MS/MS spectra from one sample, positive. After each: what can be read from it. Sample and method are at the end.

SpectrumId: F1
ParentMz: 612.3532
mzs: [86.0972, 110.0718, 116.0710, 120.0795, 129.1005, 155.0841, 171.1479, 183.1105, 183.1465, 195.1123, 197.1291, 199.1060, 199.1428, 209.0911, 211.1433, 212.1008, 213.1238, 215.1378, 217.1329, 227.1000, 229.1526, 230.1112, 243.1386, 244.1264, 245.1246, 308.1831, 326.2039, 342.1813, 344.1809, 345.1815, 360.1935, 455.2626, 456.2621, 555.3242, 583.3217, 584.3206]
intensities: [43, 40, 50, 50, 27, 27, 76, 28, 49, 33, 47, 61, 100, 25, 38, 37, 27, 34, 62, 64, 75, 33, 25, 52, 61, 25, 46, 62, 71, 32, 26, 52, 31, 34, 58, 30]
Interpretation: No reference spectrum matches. Formula: undetermined. Precursor loses C2H4 to 584.3206. Fragments with one fitting formula: 116.0710 C5H10NO2+, 86.0972 C5H12N+. Possible markers: 86.0972 (leucine or isoleucine immonium). Eluted at 4.3 min.

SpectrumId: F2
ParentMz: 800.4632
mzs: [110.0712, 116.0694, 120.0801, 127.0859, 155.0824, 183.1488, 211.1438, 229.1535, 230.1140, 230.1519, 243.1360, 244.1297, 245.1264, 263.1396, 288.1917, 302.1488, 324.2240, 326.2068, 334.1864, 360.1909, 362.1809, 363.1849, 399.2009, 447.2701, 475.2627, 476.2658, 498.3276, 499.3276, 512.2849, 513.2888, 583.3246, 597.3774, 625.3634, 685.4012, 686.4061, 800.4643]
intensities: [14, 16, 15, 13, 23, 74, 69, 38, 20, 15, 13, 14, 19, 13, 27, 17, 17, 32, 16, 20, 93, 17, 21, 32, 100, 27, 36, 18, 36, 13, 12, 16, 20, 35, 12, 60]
assignment: ["C5H8N3+", null, "C8H10N+", "C6H11N2O+", "C7H11N2O2+", "C10H19N2O+", "C11H19N2O2+", "C11H21N2O3+", null, null, null, null, null, "C14H19N2O3+", null, null, "C12H30N5O5+", null, null, null, null, null, null, null, null, null, null, null, null, null, null, "C32H49N6O5+", null, null, null, "C40H62N7O10+ precursor"]
Interpretation: Ion formula probably C40H62N7O10+. A better scan would help confirm this. Estimated probability 0.73. Eluted at 4.2 min.

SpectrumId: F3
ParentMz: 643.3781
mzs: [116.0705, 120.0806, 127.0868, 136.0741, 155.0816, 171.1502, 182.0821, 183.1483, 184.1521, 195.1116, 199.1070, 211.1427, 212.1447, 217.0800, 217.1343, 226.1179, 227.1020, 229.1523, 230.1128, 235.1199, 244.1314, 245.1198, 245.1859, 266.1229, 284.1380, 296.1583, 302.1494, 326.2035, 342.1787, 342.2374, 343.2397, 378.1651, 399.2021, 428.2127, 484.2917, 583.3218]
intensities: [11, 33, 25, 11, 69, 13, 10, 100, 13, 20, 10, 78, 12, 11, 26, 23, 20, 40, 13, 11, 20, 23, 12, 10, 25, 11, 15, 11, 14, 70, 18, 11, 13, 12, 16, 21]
assignment: ["C5H10NO2+", "C8H10N+", "C6H11N2O+", null, "C7H11N2O2+", "C9H19N2O+", "C9H12NO3+", "C10H19N2O+", null, null, "C9H15N2O3+", null, null, null, "C13H17N2O+", "C10H16N3O3+", null, "C11H21N2O3+", "C9H16N3O4+", null, null, null, "C12H25N2O3+", null, null, null, null, "C11H28N5O6+", null, null, null, "C18H24N3O6+", null, "C18H30N5O7+", null, "C30H43N6O6+ (C3H8O lost)"]
Interpretation: [M+H]+ of C33H50N6O7; a weak lead is CCC(C)C(NC(=O)C1CCCN1C(=O)C(Cc1ccccc1)NC(=O)C1CCCN1C(=O)CN)C(=O)NC(CC(C)C)C(=O)O or something close to it. Estimated probability 0.50. Eluted at 4.2 min.
Chance of each structure for C33H50N6O7 [M+H]+: CCC(C)C(NC(=O)C1CCCN1C(=O)C(Cc1ccccc1)NC(=O)C1CCCN1C(=O)CN)C(=O)NC(CC(C)C)C(=O)O (0.10); CCC(C)C(NC(=O)C(NC(=O)C1CCCN1C(=O)C(Cc1ccccc1)NC(=O)C1CCCN1C(=O)CN)C(C)CC)C(=O)O (0.08); other (0.82)

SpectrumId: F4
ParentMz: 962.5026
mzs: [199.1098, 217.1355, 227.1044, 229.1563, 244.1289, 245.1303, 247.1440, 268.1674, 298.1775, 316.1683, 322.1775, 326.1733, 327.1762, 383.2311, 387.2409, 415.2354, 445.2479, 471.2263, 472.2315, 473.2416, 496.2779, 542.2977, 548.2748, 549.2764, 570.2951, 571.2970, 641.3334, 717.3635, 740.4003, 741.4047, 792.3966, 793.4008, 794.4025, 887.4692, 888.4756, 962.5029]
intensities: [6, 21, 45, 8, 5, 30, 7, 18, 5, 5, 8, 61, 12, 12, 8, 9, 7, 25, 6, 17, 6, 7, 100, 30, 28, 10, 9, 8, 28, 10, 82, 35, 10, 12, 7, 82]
assignment: [null, "C13H17N2O+", null, null, null, null, null, null, null, null, null, null, null, null, null, null, null, null, null, null, null, null, null, null, null, null, null, null, null, null, null, null, null, "C46H63N8O10+ (C2H5NO2 lost)", null, "C48H68N9O12+ precursor"]
Interpretation: Likely formula C48H67N9O12 ([M+H]+, ion C48H68N9O12+). Class: Carboxylic acids and derivatives. Estimated probability 0.85. Eluted at 4.1 min.
Chance of each structure for C48H67N9O12 [M+H]+: CC(NC(=O)C(N)C(C)C)C(=O)N1CCCC1C(=O)NC(Cc1ccccc1)C(=O)N1CCCC1C(=O)NC(CCC(=O)O)C(=O)NC(C(=O)NC(Cc1ccccc1)C(=O)NCC(=O)O)C(C)C (in silico) (0.14); other (0.86)

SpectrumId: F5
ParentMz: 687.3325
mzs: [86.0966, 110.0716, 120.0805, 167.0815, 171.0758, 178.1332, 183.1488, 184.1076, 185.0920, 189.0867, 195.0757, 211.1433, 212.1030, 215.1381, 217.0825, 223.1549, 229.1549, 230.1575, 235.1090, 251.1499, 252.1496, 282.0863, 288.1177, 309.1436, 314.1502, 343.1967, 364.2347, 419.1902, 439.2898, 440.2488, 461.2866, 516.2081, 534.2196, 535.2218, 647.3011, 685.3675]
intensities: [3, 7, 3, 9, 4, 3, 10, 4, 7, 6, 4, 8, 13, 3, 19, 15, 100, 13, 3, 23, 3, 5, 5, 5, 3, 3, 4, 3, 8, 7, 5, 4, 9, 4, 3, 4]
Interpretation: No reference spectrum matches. Formula: undetermined. Eluted at 3.9 min.

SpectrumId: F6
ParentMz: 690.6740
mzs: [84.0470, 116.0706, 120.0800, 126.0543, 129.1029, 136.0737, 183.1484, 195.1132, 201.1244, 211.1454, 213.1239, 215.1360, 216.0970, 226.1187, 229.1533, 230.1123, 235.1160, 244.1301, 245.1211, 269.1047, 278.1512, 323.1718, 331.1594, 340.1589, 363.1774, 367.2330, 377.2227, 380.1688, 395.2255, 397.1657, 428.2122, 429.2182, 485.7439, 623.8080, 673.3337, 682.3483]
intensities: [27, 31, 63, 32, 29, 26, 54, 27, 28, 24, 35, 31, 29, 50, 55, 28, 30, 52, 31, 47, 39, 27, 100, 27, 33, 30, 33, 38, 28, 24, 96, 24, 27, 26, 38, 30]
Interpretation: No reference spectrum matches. Formula: undetermined. Fragments with one fitting formula: 116.0706 C5H10NO2+. Eluted at 4.3 min.

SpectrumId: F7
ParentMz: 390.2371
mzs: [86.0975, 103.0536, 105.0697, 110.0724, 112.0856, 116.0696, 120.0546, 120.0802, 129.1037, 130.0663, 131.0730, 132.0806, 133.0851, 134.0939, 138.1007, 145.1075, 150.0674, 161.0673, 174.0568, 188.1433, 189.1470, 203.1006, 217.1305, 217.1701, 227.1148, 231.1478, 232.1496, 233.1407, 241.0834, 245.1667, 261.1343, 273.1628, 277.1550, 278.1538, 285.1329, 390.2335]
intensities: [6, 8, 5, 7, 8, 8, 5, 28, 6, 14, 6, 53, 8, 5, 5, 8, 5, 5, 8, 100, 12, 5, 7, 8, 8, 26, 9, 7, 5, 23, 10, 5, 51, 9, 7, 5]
assignment: ["C5H12N+", "C8H7+", "C8H9+", "C5H8N3+", "C5H10N3+", "C5H10NO2+", "C6H6N3+", "C8H10N+", "C6H13N2O+", "C9H8N+", null, "C9H10N+", null, null, null, null, "C7H8N3O+", null, "C10H8NO2+", "C13H18N+", null, "C8H15N2O4+", null, "C14H21N2+", null, "C14H19N2O+", null, null, null, "C15H21N2O+", null, "C16H21N2O2+", "C15H21N2O3+", "C19H20NO+", null, null]
Interpretation: Ion formula probably C21H32N3O4+. Estimated probability 0.78. Eluted at 4.2 min.

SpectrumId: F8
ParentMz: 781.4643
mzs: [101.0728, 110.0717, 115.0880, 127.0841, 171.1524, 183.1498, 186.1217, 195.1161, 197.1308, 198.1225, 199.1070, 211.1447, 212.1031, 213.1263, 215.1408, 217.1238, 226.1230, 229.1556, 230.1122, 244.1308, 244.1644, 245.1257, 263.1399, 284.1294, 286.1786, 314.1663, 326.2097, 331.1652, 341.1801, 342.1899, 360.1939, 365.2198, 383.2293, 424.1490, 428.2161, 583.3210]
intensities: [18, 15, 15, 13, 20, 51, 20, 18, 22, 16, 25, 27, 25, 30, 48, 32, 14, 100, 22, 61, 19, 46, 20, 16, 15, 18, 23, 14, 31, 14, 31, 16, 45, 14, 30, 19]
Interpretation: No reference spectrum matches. Formula: undetermined. Fragments with one fitting formula: 115.0880 C5H11N2O+, 101.0728 C4H9N2O+. Eluted at 4.1 min.

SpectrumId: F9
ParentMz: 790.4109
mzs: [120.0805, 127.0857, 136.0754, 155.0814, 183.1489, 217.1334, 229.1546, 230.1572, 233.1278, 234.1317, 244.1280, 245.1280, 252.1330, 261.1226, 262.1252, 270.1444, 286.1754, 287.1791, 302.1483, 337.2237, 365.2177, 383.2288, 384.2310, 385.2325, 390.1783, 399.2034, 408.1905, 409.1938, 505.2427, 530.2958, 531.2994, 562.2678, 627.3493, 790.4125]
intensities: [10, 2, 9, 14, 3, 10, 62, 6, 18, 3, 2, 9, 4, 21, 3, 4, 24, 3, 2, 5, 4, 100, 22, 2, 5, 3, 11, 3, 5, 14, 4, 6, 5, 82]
assignment: ["C8H10N+", null, "C8H10NO+", "C7H11N2O2+", null, "C13H17N2O+", "C11H21N2O3+", null, "C13H17N2O2+", null, null, "C14H17N2O2+", null, null, null, null, null, null, null, null, null, null, null, null, null, null, null, null, null, null, null, null, null, "C41H56N7O9+ precursor"]
Interpretation: [M+H]+ of C41H55N7O9; probably CCC(C)C(NC(=O)C1CCCN1C(=O)CNC(=O)C1CCCN1C(=O)C(Cc1ccccc1)NC(=O)C1CCCN1C(=O)C(N)Cc1ccc(O)cc1)C(=O)O or a near isomer. Estimated probability 0.72. Eluted at 3.9 min.
Chance of each structure for C41H55N7O9 [M+H]+: CCC(C)C(NC(=O)C1CCCN1C(=O)CNC(=O)C1CCCN1C(=O)C(Cc1ccccc1)NC(=O)C1CCCN1C(=O)C(N)Cc1ccc(O)cc1)C(=O)O (0.72); other (0.28)

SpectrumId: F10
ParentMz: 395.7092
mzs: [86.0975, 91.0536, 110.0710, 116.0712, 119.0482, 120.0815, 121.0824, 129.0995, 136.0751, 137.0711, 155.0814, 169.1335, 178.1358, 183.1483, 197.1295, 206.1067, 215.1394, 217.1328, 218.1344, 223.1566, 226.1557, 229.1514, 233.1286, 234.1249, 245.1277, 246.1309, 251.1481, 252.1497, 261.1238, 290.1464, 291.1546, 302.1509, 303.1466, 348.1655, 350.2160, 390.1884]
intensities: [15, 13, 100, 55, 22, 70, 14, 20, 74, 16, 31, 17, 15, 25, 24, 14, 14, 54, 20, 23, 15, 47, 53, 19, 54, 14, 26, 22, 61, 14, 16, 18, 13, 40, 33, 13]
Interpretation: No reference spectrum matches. Formula: undetermined. Fragments with one fitting formula: 116.0712 C5H10NO2+, 86.0975 C5H12N+. Eluted at 4.0 min.

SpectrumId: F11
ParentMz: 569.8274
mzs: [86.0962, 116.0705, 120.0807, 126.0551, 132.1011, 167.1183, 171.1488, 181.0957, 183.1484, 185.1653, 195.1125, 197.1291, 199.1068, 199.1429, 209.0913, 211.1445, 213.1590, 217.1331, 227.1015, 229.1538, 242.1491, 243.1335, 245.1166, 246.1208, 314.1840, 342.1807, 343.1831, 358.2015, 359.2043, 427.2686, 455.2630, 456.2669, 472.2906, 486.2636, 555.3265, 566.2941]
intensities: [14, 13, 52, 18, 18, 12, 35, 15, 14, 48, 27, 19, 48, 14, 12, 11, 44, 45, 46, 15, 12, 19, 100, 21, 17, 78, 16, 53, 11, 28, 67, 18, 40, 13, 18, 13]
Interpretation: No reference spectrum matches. Formula: undetermined. Fragments with one fitting formula: 116.0705 C5H10NO2+, 86.0962 C5H12N+. Eluted at 4.2 min.

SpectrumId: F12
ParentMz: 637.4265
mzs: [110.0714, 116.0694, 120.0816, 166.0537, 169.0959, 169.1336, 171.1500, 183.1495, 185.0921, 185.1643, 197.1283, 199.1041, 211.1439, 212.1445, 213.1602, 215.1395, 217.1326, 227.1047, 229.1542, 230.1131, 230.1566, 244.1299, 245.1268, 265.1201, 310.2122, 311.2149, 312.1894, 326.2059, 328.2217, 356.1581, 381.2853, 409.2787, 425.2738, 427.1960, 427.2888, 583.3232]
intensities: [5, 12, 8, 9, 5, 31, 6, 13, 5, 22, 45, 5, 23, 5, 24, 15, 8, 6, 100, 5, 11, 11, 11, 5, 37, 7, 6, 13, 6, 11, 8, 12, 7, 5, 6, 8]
assignment: ["C5H8N3+", null, "C8H10N+", null, null, "C9H17N2O+", "C9H19N2O+", "C10H19N2O+", "C8H13N2O3+", "C10H21N2O+", "C10H17N2O2+", "C4H15N4O5+", "C11H19N2O2+", null, "C11H21N2O2+", "C10H19N2O3+", "C13H17N2O+", null, "C11H21N2O3+", "C9H16N3O4+", null, "C10H18N3O4+", null, null, null, null, null, null, null, "C14H22N5O6+", null, null, null, "C17H27N6O7+", null, null]
Interpretation: Likely formula C32H56N6O7 ([M+H]+, ion C32H57N6O7+). Estimated probability 0.82. Eluted at 3.9 min.

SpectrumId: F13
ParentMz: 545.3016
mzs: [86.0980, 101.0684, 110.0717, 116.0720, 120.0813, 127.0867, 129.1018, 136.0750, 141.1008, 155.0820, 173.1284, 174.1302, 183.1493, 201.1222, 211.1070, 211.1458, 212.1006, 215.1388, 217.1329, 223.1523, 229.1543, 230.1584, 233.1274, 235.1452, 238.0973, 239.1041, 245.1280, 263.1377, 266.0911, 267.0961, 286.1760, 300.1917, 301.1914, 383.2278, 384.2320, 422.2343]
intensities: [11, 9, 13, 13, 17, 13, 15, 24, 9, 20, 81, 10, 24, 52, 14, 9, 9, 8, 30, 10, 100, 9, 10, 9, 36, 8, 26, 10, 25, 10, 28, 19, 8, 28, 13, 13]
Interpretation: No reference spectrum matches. Formula: undetermined. Fragments with one fitting formula: 120.0813 C8H10N+, 116.0720 C5H10NO2+, 86.0980 C5H12N+. Possible markers: 120.0813 (phenylalanine immonium). Eluted at 4.3 min.

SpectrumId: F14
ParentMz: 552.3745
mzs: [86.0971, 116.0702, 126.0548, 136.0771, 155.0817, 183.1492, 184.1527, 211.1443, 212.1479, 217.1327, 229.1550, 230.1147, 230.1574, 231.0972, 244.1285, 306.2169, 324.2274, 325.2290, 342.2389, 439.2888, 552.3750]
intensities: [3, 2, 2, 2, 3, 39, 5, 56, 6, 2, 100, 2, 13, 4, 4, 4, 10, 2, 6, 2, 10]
assignment: [null, null, null, null, null, "C10H19N2O+", null, "C11H19N2O2+", null, null, "C11H21N2O3+", null, null, null, null, null, null, null, null, null, "C28H50N5O6+ precursor"]
Interpretation: Likely formula C28H49N5O6 ([M+H]+, ion C28H50N5O6+). Estimated probability 0.89. Eluted at 4.0 min.
Chance of each structure for C28H49N5O6 [M+H]+: CC(C)CC(N)C(=O)N1CCCC1C(=O)NC(CC(C)C)C(=O)N1CCCC1C(=O)NC(CC(C)C)C(=O)O (0.11); CCC(C)C(N)C(=O)N1CCCC1C(=O)NC(C(=O)N1CCCC1C(=O)NC(C(=O)O)C(C)CC)C(C)CC (in silico) (0.04); other (0.85)

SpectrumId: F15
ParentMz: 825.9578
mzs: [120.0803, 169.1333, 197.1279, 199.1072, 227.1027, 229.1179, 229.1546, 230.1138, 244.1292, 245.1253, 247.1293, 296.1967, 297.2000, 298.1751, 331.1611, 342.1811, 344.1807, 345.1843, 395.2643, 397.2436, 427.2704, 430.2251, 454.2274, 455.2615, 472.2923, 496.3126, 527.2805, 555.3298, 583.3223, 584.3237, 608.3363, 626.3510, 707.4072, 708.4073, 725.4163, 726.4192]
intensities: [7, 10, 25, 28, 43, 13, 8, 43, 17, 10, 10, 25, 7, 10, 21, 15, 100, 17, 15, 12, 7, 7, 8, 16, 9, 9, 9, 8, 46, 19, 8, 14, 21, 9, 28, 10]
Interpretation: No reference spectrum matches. Formula: undetermined. Eluted at 4.3 min.

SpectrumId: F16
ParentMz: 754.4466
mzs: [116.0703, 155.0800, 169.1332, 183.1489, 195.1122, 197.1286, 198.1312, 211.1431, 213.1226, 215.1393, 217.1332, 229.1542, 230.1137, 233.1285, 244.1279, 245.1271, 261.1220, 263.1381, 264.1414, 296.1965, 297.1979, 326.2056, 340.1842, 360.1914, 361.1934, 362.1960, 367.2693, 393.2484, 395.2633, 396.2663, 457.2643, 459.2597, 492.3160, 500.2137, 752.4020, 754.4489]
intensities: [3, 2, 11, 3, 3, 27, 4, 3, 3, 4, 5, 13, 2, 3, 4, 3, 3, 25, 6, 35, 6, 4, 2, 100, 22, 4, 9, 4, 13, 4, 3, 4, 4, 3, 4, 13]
assignment: [null, null, "C9H17N2O+", null, null, "C10H17N2O2+", null, null, null, "C10H19N2O3+", "C13H17N2O+", "C11H21N2O3+", null, null, null, null, null, null, null, null, null, null, null, null, null, null, null, null, null, null, null, null, null, null, null, "C39H60N7O8+ precursor"]
Interpretation: Likely formula C39H59N7O8 ([M+H]+, ion C39H60N7O8+). Class: Polypeptides. Estimated probability 0.87. Eluted at 4.0 min.
Chance of each structure for C39H59N7O8 [M+H]+: CC(C)C(N)C(=O)N1CCCC1C(=O)NC(C(=O)NC(C(=O)N1CCCC1C(=O)N1CCCC1C(=O)NC(Cc1ccccc1)C(=O)O)C(C)C)C(C)C (in silico) (0.12); other (0.88)

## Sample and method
Source given for the study: environmental samples
MS platform: maXis
Preparation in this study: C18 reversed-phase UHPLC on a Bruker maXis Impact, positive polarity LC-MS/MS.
Material: bacterial isolate
Setting: cave
Study: Cave Bacteria Metabolic Profiling
Tags: Cave Bacteria
MassIVE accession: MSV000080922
